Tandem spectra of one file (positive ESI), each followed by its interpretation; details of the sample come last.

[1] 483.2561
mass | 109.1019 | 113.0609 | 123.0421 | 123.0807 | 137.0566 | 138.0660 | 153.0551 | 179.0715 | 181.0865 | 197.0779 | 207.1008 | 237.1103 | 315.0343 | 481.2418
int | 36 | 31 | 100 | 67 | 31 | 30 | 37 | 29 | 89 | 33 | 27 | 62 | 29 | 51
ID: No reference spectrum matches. Formula: undetermined. Fragments with one fitting formula: 138.0660 C6H8N3O+, 113.0609 C6H9O2+, 109.1019 C8H13+. It comes off at 543 s.

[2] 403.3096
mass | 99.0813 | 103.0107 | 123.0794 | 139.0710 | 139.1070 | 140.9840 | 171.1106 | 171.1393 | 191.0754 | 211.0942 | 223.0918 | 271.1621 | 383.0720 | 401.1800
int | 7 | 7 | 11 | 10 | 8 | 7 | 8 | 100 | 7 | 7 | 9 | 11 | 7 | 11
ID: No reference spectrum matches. Formula: undetermined. Fragments with one fitting formula: 171.1393 C10H19O2+, 99.0813 C6H11O+. It comes off at 405 s.

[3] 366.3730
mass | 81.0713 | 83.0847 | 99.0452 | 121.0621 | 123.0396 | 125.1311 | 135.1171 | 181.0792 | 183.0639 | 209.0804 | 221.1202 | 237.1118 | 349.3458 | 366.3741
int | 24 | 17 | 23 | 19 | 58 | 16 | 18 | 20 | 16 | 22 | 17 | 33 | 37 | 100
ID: Tentative composition C24H48NO+. This scan alone may not settle the call. Some main peaks are unassigned, so the spectrum may be mixed. It comes off at 516 s.

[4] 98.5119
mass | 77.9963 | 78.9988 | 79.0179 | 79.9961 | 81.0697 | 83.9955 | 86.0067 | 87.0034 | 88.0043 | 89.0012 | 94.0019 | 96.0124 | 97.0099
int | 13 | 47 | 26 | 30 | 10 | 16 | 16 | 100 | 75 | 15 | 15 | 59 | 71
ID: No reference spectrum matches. Formula: undetermined. It comes off at 396 s.

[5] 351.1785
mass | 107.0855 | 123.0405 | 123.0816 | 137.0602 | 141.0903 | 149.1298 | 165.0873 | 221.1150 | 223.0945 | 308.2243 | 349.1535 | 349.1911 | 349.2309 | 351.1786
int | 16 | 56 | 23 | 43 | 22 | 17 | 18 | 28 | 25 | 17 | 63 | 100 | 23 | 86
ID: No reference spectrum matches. Formula: undetermined. Fragments with one fitting formula: 123.0816 C8H11O+, 107.0855 C8H11+. It comes off at 599 s.

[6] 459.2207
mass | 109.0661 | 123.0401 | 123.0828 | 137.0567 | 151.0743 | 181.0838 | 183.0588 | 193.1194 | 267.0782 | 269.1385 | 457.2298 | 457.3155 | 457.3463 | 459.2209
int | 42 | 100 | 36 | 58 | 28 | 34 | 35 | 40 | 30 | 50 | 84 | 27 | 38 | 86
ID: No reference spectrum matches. Formula: undetermined. It comes off at 599 s.

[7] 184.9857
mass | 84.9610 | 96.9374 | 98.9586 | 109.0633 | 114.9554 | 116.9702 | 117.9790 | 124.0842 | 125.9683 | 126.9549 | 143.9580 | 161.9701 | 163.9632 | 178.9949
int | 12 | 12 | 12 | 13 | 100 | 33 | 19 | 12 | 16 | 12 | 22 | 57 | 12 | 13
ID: Likely inorganic or metal-containing ion. (p = 0.65). It comes off at 385 s.

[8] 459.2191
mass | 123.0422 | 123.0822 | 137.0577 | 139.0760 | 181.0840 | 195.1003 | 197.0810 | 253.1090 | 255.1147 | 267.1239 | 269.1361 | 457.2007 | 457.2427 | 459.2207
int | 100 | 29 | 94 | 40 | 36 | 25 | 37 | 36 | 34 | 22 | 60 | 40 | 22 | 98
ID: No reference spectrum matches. Formula: undetermined. It comes off at 511 s.

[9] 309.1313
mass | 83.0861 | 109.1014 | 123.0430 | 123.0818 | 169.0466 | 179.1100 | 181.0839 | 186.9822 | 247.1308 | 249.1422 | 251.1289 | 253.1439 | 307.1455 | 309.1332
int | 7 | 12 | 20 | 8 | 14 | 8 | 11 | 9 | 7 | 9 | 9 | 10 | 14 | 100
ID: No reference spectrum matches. Formula: undetermined. Fragments with one fitting formula: 109.1014 C8H13+, 83.0861 C6H11+. It comes off at 587 s.

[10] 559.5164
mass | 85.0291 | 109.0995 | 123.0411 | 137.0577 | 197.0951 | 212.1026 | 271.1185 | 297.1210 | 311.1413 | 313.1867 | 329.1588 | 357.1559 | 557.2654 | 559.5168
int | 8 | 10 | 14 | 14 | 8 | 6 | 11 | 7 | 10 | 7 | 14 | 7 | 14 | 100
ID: Tentative composition C34H68N2NaO2+. Another ion of the same compound would help confirm this. It comes off at 494 s.

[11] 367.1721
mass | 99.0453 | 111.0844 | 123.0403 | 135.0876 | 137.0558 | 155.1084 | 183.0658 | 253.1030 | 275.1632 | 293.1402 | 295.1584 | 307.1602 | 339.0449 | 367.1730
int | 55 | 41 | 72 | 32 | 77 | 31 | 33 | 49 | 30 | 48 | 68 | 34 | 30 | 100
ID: Tentative composition C17H28NaO7+. The call may need more than this one scan. It comes off at 446 s.

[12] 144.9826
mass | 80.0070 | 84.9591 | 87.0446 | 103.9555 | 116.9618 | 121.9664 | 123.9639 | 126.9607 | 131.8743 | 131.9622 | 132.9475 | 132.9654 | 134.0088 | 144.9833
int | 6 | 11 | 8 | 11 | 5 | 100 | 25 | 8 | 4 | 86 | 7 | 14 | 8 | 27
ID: Likely inorganic or metal-containing ion. (p = 0.80). It comes off at 388 s.

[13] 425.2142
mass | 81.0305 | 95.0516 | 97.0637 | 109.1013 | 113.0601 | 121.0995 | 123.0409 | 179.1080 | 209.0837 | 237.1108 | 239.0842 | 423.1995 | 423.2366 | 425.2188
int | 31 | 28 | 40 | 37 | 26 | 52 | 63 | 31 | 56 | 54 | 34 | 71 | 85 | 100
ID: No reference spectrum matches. Formula: undetermined. Fragments with one fitting formula: 113.0601 C6H9O2+, 109.1013 C8H13+. It comes off at 597 s.

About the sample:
Instrument: maXis
Method: maXis
Run type: blank
Study: UCSF E lenta cultures of 30 isolates
Keywords: culture
